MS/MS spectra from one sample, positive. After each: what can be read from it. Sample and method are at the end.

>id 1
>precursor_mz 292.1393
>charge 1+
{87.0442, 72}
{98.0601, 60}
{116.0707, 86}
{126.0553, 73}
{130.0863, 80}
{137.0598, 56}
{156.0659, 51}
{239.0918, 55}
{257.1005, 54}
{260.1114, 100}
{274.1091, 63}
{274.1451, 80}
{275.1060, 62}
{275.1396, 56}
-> Composition C12H22NO7+; not identified further. A better scan would help confirm this. (p = 0.97). Retention 1.0 min.
Fragment ions: 87.0442 = C4H7O2+ | 98.0601 = C5H8NO+ (loss of C7H14O6) | 116.0707 = C5H10NO2+ (loss of C7H12O5) | 126.0553 = C6H8NO2+ (loss of C6H14O5) | 130.0863 = C6H12NO2+ (loss of C6H10O5) | 137.0598 = C8H9O2+ (loss of C4H13NO5) | 156.0659 = C7H10NO3+ (loss of C5H12O4) | 239.0918 = C12H15O5+ (loss of 2 H2O + NH3)

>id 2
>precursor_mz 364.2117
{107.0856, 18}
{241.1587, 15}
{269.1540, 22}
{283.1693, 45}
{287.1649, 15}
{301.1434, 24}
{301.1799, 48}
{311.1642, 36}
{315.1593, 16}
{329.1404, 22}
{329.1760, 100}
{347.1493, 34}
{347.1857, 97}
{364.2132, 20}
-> C20H30NO5+; most likely C20H26O5 as [M+NH4]+. No structure assigned. (p = 0.97). Retention 7.9 min.
Fragment ions: 107.0856 = C8H11+ | 241.1587 = C17H21O+ (loss of C3H9NO4) | 269.1540 = C18H21O2+ (loss of C2H9NO3) | 283.1693 = C19H23O2+ (loss of CH7NO3) | 287.1649 = C18H23O3+ (loss of C2H7NO2) | 301.1434 = C18H21O4+ (loss of C2H9NO) | 301.1799 = C19H25O3+ (loss of CH5NO2) | 311.1642 = C20H23O3+ (loss of 2 H2O + NH3) | 315.1593 = C19H23O4+ (loss of CH7NO) | 347.1857 = C20H27O5+ (loss of NH3) | 364.2132 = C20H30NO5+ precursor

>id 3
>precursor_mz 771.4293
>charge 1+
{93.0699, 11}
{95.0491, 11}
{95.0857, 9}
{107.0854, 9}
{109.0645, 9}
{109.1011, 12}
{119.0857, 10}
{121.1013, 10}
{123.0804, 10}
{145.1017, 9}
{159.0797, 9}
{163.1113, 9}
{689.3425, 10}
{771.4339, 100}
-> C41H64NaO12+; most likely C41H64O12 as [M+Na]+. No structure assigned. This ion alone may not settle the call. (p = 0.74). Retention 9.9 min.
Fragment ions: 93.0699 = C7H9+ | 95.0491 = C6H7O+ | 95.0857 = C7H11+ | 107.0854 = C8H11+ | 109.0645 = C7H9O+ | 109.1011 = C8H13+ | 119.0857 = C9H11+ | 121.1013 = C9H13+ | 123.0804 = C8H11O+ | 159.0797 = C11H11O+ | 163.1113 = C11H15O+ | 771.4339 = C41H64NaO12+ precursor

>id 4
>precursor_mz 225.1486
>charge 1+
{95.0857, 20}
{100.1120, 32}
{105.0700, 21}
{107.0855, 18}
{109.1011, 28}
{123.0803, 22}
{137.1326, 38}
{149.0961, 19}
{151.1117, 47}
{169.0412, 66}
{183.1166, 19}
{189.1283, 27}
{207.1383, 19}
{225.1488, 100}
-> C13H21O3+; most likely C13H20O3 as [M+H]+. No structure assigned. (p = 0.85). Retention 9.9 min.
Candidates for C13H20O3 [M+H]+, with the chance of each: Methyl jasmonate, CCC=CCC1C(=O)CCC1CC(=O)OC (16%) | not listed (84%)
Fragment ions: 95.0857 = C7H11+ (loss of C6H10O3) | 105.0700 = C8H9+ (loss of C5H12O3) | 107.0855 = C8H11+ (loss of C5H10O3) | 109.1011 = C8H13+ (loss of C5H8O3) | 123.0803 = C8H11O+ (loss of C5H10O2) | 137.1326 = C10H17+ (loss of C3H4O3) | 149.0961 = C10H13O+ (loss of C3H8O2) | 151.1117 = C10H15O+ (loss of C3H6O2) | 189.1283 = C13H17O+ (loss of 2 H2O) | 207.1383 = C13H19O2+ (loss of H2O) | 225.1488 = C13H21O3+ precursor

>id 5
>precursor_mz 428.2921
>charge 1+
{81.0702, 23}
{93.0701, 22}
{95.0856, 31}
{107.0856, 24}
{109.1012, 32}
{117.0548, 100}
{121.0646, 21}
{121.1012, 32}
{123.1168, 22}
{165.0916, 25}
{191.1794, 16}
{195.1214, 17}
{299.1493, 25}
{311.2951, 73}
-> Fragments with one fitting formula: 165.0916 C10H13O2+, 123.1168 C9H15+, 121.1012 C9H13+, 121.0646 C8H9O+, 117.0548 C5H9O3+, 109.1012 C8H13+, 107.0856 C8H11+, 95.0856 C7H11+, 93.0701 C7H9+, 81.0702 C6H9+. Tentative formulas, best first: C23H43NO4P+ 0.10. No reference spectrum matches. Retention 10.6 min.

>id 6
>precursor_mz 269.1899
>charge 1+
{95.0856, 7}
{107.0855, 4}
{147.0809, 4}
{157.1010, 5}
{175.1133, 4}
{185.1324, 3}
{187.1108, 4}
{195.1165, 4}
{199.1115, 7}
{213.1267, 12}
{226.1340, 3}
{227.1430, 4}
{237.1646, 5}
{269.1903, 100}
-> Tentative composition C19H25O+. (p = 0.81). Retention 10.7 min.
Fragment ions: 95.0856 = C7H11+ (loss of C12H14O) | 107.0855 = C8H11+ (loss of C11H14O) | 147.0809 = C10H11O+ (loss of C9H14) | 157.1010 = C12H13+ (loss of C7H12O) | 185.1324 = C14H17+ (loss of C5H8O) | 195.1165 = C15H15+ (loss of C4H10O) | 199.1115 = C14H15O+ (loss of C5H10) | 213.1267 = C15H17O+ (loss of C4H8) | 227.1430 = C16H19O+ (loss of C3H6) | 237.1646 = C18H21+ (loss of CH4O) | 269.1903 = C19H25O+ precursor

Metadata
Source given for the study: Ocean Environmental Samples
Instrument: Q Exactive
Method: Q Exactive
Data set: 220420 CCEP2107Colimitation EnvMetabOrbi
Keywords: Ocean
